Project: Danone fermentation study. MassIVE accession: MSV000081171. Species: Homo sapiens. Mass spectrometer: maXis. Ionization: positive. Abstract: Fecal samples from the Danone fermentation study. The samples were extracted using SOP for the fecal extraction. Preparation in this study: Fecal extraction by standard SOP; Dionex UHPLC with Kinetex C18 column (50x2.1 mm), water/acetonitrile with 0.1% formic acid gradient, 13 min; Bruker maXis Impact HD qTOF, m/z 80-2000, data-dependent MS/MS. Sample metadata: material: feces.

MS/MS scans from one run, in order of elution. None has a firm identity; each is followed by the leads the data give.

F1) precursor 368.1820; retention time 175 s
148.0490 ... 9
149.0548 ... 8
167.0734 ... 7
203.8759 ... 5
218.1296 ... 53 [C12H16N3O+]
219.1291 ... 11
236.0736 ... 6
236.1411 ... 100
237.1408 ... 16
307.1557 ... 5
349.1597 ... 8
351.2163 ... 8
366.1378 ... 27
368.1801 ... 10 [precursor]
Result: C17H26N3O6+; most likely C17H25N3O6 as [M+H]+. No structure assigned. Estimated probability 0.86.
Chance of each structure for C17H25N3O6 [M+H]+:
CCCCCC(O)c1cnc2ccn(C3OC(CO)C(O)C3O)c(=O)n12 (in silico) 0.15
other 0.85

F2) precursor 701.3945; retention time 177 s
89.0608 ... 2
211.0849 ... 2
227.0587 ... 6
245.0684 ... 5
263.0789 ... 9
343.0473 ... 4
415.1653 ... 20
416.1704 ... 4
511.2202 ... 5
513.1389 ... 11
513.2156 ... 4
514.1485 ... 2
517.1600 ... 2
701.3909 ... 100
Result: Ion formula probably C30H62NaO16+. Another ion of the same compound would help confirm this.

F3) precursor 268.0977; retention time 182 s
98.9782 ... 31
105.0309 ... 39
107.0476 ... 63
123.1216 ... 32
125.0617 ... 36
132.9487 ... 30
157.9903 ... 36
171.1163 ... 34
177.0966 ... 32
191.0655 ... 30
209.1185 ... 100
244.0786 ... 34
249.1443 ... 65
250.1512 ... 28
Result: Ion formula probably C16H14NO3+. This scan alone may not settle the call.
